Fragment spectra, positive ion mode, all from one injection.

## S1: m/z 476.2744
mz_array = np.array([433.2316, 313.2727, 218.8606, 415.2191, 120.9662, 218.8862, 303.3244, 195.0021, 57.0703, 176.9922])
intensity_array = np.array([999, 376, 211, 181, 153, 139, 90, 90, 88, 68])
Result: Composition C21H44NNaO7P+; not identified further. Another ion of the same compound would help confirm this. RT 5.3 min.

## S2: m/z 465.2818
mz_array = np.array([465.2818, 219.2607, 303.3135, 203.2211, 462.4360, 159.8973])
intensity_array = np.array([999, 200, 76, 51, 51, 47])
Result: Ion formula probably C24H42NaO7+. Possibly formed in the source. RT 5.3 min.

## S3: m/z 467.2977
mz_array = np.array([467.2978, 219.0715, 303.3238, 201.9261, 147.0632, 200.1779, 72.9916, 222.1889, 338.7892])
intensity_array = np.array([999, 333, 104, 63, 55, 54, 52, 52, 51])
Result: Composition C24H44NaO7+; not identified further. Another ion of the same compound would help confirm this. RT 5.4 min.

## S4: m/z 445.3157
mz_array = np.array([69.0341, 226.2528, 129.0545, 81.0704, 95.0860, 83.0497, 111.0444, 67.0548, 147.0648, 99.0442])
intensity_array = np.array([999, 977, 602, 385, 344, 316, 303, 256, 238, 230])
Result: Tentatively the lipid FA 18:2 ester of mannitol (C24H44O7, [M+H]+). Estimated probability 0.51. RT 5.5 min.
Peak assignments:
67.0548 = C5H7+
69.0341 = C4H5O+
81.0704 = C6H9+
83.0497 = C5H7O+
95.0860 = C7H11+
99.0442 = C5H7O2+
111.0444 = C6H7O2+
129.0545 = C6H9O3+
147.0648 = C6H11O4+

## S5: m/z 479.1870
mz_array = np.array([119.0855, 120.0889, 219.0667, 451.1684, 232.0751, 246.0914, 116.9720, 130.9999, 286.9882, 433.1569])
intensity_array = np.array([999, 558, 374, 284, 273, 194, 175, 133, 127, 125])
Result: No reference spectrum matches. No formula scored well. Small ions: 119.0855 C9H11+. RT 5.6 min.

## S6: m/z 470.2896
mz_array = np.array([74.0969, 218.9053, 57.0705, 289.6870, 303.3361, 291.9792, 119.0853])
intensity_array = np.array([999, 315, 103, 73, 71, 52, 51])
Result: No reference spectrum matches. No formula scored well. Small ions: 74.0969 C4H12N+, 57.0705 C4H9+. RT 5.6 min.

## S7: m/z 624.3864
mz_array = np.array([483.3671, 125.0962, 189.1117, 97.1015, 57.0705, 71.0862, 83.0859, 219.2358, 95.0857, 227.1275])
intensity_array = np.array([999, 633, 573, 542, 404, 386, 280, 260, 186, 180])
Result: Composition C30H59NO10P+; not identified further. Estimated probability 1.00. RT 5.6 min.
Peak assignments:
57.0705 = C4H9+
71.0862 = C5H11+
83.0859 = C6H11+
95.0857 = C7H11+
97.1015 = C7H13+
125.0962 = C8H13O+
189.1117 = C9H17O4+
227.1275 = C12H19O4+

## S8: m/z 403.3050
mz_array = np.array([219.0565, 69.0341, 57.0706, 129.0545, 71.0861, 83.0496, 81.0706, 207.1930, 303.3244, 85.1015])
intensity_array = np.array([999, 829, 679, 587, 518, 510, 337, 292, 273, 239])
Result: Ion C22H43O6+, likely [M+H]+ of C22H42O6; structure open. Estimated probability 0.81. RT 5.6 min.
Structure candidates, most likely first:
Span 40, CCCCCCCCCCCCCCCC(=O)OCC(O)C1OCC(O)C1O as [M+H]+: 0.23
2,3,4,5,6-pentahydroxyhexyl hexadecanoate, CCCCCCCCCCCCCCCC(=O)OCC(O)C(O)C(O)C(O)CO as [M+H-H2O]+: 0.05
none of these: 0.72
Peak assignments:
57.0706 = C4H9+
69.0341 = C4H5O+
71.0861 = C5H11+
81.0706 = C6H9+
83.0496 = C5H7O+
85.1015 = C6H13+
129.0545 = C6H9O3+

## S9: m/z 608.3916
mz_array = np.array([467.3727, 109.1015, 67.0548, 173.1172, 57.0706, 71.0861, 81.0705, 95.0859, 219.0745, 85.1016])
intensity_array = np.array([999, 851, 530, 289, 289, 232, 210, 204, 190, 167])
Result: Composition C30H59NO9P+; not identified further. Estimated probability 0.99. RT 5.7 min.
Peak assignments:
57.0706 = C4H9+
67.0548 = C5H7+
71.0861 = C5H11+
81.0705 = C6H9+
85.1016 = C6H13+
95.0859 = C7H11+
109.1015 = C8H13+
173.1172 = C9H17O3+

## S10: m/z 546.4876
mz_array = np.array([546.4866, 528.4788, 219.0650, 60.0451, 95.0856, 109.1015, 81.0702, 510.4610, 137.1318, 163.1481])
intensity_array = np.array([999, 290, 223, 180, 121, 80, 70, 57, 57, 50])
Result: Ion formula probably C35H64NO3+. Estimated probability 0.82. RT 5.8 min.
Peak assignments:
60.0451 = C2H6NO+
81.0702 = C6H9+
95.0856 = C7H11+
109.1015 = C8H13+
163.1481 = C12H19+
528.4788 = C35H62NO2+ (loss of H2O)
546.4866 = precursor

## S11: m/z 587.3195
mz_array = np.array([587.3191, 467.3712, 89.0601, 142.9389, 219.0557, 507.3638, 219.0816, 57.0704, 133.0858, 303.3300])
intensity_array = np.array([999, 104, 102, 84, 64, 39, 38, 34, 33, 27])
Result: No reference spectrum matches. No formula scored well. Mass differences fit SO3 to 507.3638. Small ions: 133.0858 C6H13O3+, 89.0601 C4H9O2+, 57.0704 C4H9+. RT 5.9 min.

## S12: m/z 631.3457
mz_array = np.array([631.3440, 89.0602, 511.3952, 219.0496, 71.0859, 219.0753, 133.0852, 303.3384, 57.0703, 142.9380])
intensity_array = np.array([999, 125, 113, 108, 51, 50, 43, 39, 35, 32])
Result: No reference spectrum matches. No formula scored well. Small ions: 89.0602 C4H9O2+, 71.0859 C5H11+, 57.0703 C4H9+. RT 5.9 min.

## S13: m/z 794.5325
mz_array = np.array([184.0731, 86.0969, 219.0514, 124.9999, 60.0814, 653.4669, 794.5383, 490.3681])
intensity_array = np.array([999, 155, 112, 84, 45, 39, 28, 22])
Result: Probably PC 36:6;O, C44H76NO9P, as [M+H]+. Estimated probability 0.86. RT 5.9 min.
Peak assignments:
60.0814 = C3H10N+
86.0969 = C5H12N+
124.9999 = C2H6O4P+
184.0731 = C5H15NO4P+
794.5383 = precursor

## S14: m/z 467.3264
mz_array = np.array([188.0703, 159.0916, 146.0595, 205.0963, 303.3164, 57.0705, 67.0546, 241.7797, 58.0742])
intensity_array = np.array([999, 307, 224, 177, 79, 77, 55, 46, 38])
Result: Tentatively the lipid FA 18:2 amide of tryptophan (C29H42N2O3, [M+H]+). Estimated probability 0.68. RT 5.9 min.
Peak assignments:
57.0705 = C4H9+
67.0546 = C5H7+
146.0595 = C9H8NO+
159.0916 = C10H11N2+
188.0703 = C11H10NO2+

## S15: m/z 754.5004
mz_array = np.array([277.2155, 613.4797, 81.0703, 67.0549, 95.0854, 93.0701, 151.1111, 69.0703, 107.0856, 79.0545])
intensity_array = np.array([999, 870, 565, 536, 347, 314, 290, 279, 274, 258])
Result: Ion formula probably C41H73NO9P+. Estimated probability 0.85. RT 6.2 min.
Peak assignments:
67.0549 = C5H7+
69.0703 = C5H9+
79.0545 = C6H7+
81.0703 = C6H9+
93.0701 = C7H9+
95.0854 = C7H11+
107.0856 = C8H11+

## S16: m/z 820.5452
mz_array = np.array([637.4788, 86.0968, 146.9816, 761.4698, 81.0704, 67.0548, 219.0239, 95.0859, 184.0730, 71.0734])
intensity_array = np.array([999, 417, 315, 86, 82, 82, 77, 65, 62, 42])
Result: Ion formula probably C44H80NNaO9P+. RT 6.2 min.

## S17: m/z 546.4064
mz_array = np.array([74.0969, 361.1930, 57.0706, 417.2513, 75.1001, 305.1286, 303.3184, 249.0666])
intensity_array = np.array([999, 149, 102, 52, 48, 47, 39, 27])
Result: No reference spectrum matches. Formula candidates: C33H57NO3P+ (47% of fragment height). Small ions: 74.0969 C4H12N+. RT 6.4 min.

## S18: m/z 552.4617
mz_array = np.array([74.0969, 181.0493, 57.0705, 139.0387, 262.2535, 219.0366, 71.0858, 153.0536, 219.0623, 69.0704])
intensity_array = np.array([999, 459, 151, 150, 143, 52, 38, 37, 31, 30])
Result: Ion formula probably C33H62NO5+. Estimated probability 0.67. RT 6.4 min.
Peak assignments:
57.0705 = C4H9+
139.0387 = C7H7O3+
181.0493 = C9H9O4+
262.2535 = C18H32N+

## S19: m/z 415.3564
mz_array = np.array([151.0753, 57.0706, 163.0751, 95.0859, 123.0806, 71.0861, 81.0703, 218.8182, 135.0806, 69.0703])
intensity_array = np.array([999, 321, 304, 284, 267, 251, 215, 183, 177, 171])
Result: Ion formula probably C28H47O2+. Estimated probability 0.58. RT 6.4 min.
Structure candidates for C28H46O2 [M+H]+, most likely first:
dehydro-gamma-tocopherol, Cc1c(O)cc2c(c1C)OC(C)(CCCC(C)CCCC(C)CCCC(C)C)C=C2: 0.08
CC(=CCCC(C)CCCC1(C)CCc2c(C)c(O)cc(C)c2O1)CCCC(C)C: 0.06
none of these: 0.86
Peak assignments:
57.0706 = C4H9+
69.0703 = C5H9+
71.0861 = C5H11+
81.0703 = C6H9+
95.0859 = C7H11+
123.0806 = C8H11O+
135.0806 = C9H11O+
151.0753 = C9H11O2+
163.0751 = C10H11O2+

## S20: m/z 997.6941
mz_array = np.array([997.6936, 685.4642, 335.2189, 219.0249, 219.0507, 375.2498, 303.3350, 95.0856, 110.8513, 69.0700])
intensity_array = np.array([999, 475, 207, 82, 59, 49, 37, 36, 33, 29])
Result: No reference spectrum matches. No formula scored well. Small ions: 95.0856 C7H11+, 69.0700 C5H9+. RT 6.7 min.

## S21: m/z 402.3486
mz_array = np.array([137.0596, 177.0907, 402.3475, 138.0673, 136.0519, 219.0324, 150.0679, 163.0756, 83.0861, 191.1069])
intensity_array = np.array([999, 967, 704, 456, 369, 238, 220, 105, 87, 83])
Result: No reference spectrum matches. No formula scored well. Small ions: 83.0861 C6H11+. RT 6.9 min.

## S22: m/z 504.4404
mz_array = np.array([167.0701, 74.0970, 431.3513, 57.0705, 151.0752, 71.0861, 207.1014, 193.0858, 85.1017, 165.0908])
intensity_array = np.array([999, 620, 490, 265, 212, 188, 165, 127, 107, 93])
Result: Ion formula probably C32H58NO3+. Estimated probability 0.81. RT 6.9 min.
Peak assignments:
57.0705 = C4H9+
71.0861 = C5H11+
74.0970 = C4H12N+
85.1017 = C6H13+
151.0752 = C9H11O2+
165.0908 = C10H13O2+
167.0701 = C9H11O3+
193.0858 = C11H13O3+
207.1014 = C12H15O3+

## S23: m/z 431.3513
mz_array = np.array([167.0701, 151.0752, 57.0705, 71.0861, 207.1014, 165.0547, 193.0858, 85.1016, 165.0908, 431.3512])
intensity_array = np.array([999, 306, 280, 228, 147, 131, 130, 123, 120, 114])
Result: Ion C28H47O3+, likely [M+H]+ of C28H46O3; structure open. Class: Prenol lipids. Estimated probability 0.76. RT 6.9 min.
Structure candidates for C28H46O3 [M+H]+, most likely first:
CC(=CCC1=C(O)C(C)=C(C)C(=O)C1=O)CCCC(C)CCCC(C)CCCC(C)C: 0.25
CC1=C(C)C2=C(CCC(C)(CCCC(C)CCCC(C)CCCC(C)C)O2)C(=O)C1=O: 0.19
2-hexadecyl-2,7,8-trimethyl-3,4-dihydrochromene-5,6-dione, CCCCCCCCCCCCCCCCC1(C)CCC2=C(O1)C(C)=C(C)C(=O)C2=O: 0.03
none of these: 0.53
Peak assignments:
57.0705 = C4H9+
71.0861 = C5H11+
85.1016 = C6H13+
151.0752 = C9H11O2+
165.0547 = C9H9O3+
165.0908 = C10H13O2+
167.0701 = C9H11O3+
193.0858 = C11H13O3+
207.1014 = C12H15O3+
431.3512 = precursor

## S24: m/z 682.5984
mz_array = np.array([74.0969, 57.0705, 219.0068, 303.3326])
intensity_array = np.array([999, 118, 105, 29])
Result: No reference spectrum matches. Formula candidates: C41H80NO6+ (51% of fragment height). Small ions: 74.0969 C4H12N+. RT 7.2 min.

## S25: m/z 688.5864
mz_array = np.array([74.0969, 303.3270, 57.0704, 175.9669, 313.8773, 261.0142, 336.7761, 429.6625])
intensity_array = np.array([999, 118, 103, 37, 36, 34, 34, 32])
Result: Ion formula probably C43H78NO5+. Estimated probability 0.53. RT 7.3 min.
Peak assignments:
57.0704 = C4H9+

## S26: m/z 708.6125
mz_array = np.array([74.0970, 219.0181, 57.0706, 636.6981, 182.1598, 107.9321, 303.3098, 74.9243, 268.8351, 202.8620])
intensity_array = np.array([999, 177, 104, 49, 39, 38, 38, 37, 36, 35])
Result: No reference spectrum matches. Formula candidates: C43H82NO6+ (30% of fragment height). Small ions: 74.0970 C4H12N+. RT 7.3 min.

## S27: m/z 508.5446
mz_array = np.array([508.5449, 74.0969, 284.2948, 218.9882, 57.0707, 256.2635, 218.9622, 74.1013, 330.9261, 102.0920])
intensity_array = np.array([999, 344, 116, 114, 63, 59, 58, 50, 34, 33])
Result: Ion C34H70NO+, likely [M+H]+ of C34H69NO; structure open. Estimated probability 0.86. RT 7.3 min.
Structure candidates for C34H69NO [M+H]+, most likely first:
N-octadecylhexadecanamide, CCCCCCCCCCCCCCCCCCNC(=O)CCCCCCCCCCCCCCC: 0.09
CCCCCCCCCCCCCCCCCCCCCCCCCCCCCC(=O)N(CC)CC (in silico): 0.03
none of these: 0.88
Peak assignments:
57.0707 = C4H9+
74.0969 = C4H12N+
102.0920 = C5H12NO+
256.2635 = C16H34NO+
284.2948 = C18H38NO+
508.5449 = precursor

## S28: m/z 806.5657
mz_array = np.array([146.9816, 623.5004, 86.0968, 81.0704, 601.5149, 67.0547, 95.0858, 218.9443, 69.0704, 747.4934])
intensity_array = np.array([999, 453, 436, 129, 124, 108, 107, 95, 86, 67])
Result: Ion C44H82NNaO8P+, likely [M+Na]+ of C44H82NO8P; structure open. Class: Glycerophospholipids. Estimated probability 0.82. RT 7.4 min.
Peak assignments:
67.0547 = C5H7+
69.0704 = C5H9+
81.0704 = C6H9+
86.0968 = C5H12N+
95.0858 = C7H11+
146.9816 = C2H5NaO4P+
747.4934 = C41H73NaO8P+ (loss of C3H9N)

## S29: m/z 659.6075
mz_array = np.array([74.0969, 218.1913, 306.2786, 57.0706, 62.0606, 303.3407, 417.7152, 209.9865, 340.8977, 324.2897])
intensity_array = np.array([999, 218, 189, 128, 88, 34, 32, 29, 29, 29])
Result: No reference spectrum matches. Formula candidates: C42H79N2O3+ (46% of fragment height). The first would be C42H78N2O3 as [M+H]+. If C42H79N2O3+: main product ions: 218.1913 C15H24N+, 74.0969 C4H12N+, 62.0606 C2H8NO+, 57.0706 C4H9+. RT 7.5 min.

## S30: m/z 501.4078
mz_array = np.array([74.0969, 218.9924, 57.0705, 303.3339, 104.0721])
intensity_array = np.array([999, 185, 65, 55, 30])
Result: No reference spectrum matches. Formula candidates: C28H57N2O3S+ (60% of fragment height). Small ions: 74.0969 C4H12N+, 57.0705 C4H9+. RT 7.6 min.

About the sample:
Mass spectrometer: Q Exactive HF
Run details: method: high mass range acquisition; run type: medium control
Title: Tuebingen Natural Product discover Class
Tags: Natural compounds, Streptomyces
